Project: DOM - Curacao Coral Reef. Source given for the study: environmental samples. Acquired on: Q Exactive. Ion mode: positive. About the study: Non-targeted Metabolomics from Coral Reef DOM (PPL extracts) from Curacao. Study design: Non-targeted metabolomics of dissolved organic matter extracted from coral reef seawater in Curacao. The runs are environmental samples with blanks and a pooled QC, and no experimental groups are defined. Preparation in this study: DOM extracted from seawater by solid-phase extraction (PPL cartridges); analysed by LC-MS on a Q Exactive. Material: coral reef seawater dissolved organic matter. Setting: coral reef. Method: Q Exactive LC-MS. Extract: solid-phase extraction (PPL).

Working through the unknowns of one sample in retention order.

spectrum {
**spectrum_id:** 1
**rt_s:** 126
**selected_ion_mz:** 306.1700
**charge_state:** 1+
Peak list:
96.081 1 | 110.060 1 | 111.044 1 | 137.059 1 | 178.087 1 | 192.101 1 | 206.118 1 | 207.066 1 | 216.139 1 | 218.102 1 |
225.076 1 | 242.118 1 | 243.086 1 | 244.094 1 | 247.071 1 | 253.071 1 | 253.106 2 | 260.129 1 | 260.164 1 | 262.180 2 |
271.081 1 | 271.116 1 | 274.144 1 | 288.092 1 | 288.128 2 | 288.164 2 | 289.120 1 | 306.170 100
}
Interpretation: Likely formula C17H23NO4 ([M+H]+, ion C17H24NO4+). Confidence 0.81.
Peaks: m/z 96.081 C6H10N+; m/z 110.060 C6H8NO+; m/z 111.044 C6H7O2+; m/z 137.059 C8H9O2+; m/z 192.101 C11H14NO2+; m/z 206.118 C12H16NO2+; m/z 216.139 C14H18NO+ (C3H6O3 lost); m/z 242.118 C15H16NO2+ (C2H8O2 lost); m/z 260.164 C16H22NO2+ (CH2O2 lost); m/z 262.180 C16H24NO2+ (CO2 lost); m/z 274.144 C16H20NO3+ (CH4O lost); m/z 306.170 precursor

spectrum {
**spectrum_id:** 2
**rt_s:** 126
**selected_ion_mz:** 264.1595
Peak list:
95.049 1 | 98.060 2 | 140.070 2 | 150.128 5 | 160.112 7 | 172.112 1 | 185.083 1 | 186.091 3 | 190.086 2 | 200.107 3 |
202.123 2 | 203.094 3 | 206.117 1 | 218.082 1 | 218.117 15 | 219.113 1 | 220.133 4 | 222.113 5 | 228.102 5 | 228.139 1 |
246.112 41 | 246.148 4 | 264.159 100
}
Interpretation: Best ion formula, uncertain: C15H22NO3+. A better scan would help confirm this.

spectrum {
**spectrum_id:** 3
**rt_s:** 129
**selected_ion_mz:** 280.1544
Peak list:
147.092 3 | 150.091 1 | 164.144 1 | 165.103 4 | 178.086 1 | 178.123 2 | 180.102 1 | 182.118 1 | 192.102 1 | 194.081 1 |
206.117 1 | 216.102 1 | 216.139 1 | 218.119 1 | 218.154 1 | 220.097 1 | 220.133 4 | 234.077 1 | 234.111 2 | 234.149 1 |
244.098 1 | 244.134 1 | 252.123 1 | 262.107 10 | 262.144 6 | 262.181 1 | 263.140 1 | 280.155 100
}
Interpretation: Best ion formula, uncertain: C15H22NO4+.

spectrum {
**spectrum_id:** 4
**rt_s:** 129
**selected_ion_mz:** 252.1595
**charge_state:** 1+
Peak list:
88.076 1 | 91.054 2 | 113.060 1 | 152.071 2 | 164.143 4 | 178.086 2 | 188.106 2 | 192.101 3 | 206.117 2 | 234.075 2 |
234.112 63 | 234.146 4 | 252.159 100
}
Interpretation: Best ion formula, uncertain: C14H22NO3+.

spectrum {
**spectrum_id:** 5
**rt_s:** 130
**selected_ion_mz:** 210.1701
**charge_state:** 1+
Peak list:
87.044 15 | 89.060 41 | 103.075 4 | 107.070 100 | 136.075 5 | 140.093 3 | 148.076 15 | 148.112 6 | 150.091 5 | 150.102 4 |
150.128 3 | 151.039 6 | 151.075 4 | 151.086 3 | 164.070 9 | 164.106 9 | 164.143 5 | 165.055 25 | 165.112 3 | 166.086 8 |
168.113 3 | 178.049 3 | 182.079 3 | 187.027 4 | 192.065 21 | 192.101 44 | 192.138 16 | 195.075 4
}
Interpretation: Fragments with one fitting formula: 107.070 C4H11O3+.

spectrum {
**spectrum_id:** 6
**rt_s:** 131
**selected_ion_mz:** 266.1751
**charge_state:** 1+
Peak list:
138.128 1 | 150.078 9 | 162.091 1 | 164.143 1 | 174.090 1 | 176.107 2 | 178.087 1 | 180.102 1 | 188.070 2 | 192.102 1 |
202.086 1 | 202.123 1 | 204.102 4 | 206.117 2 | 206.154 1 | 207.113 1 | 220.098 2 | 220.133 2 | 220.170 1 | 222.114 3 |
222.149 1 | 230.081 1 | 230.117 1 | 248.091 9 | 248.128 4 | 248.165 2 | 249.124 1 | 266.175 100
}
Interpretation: Best ion formula, uncertain: C15H24NO3+.

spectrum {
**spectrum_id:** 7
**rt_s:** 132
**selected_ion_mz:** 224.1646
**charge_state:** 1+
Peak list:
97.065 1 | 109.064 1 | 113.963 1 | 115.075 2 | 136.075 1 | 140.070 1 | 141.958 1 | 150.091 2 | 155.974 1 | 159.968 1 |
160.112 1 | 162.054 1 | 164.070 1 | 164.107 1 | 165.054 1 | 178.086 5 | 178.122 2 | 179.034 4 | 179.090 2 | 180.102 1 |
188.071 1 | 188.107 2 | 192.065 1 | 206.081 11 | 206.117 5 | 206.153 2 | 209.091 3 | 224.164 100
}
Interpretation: Composition C13H22NO2+; not identified further. A better scan would help confirm this.

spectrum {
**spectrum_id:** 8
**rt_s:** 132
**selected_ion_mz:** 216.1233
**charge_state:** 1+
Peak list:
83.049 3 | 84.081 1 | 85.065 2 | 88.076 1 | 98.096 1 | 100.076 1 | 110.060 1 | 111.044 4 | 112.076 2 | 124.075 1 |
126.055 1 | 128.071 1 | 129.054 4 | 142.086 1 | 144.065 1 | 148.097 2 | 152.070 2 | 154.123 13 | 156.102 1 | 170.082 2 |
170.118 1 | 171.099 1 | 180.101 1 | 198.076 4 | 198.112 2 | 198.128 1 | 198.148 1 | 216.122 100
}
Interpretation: Likely formula C10H17NO4 ([M+H]+, ion C10H18NO4+). Confidence 0.83.
Peaks: m/z 83.049 C5H7O+; m/z 84.081 C5H10N+; m/z 85.065 C5H9O+; m/z 88.076 C4H10NO+; m/z 98.096 C6H12N+; m/z 100.076 C5H10NO+; m/z 110.060 C6H8NO+; m/z 111.044 C6H7O2+; m/z 112.076 C6H10NO+; m/z 124.075 C7H10NO+ (C3H8O3 lost); m/z 126.055 C6H8NO2+ (C4H10O2 lost); m/z 128.071 C6H10NO2+ (C4H8O2 lost); m/z 129.054 C6H9O3+ (C4H9NO lost); m/z 142.086 C7H12NO2+ (C3H6O2 lost); m/z 144.065 C6H10NO3+ (C4H8O lost); m/z 148.097 C6H14NO3+ (C4H4O lost); m/z 152.070 C8H10NO2+ (C2H8O2 lost); m/z 154.123 C9H16NO+ (CH2O3 lost); m/z 156.102 C8H14NO2+ (C2H4O2 lost); m/z 170.082 C8H12NO3+ (C2H6O lost); m/z 170.118 C9H16NO2+ (CH2O2 lost); m/z 180.101 C10H14NO2+ (2 H2O lost); m/z 198.112 C10H16NO3+ (H2O lost); m/z 216.122 precursor
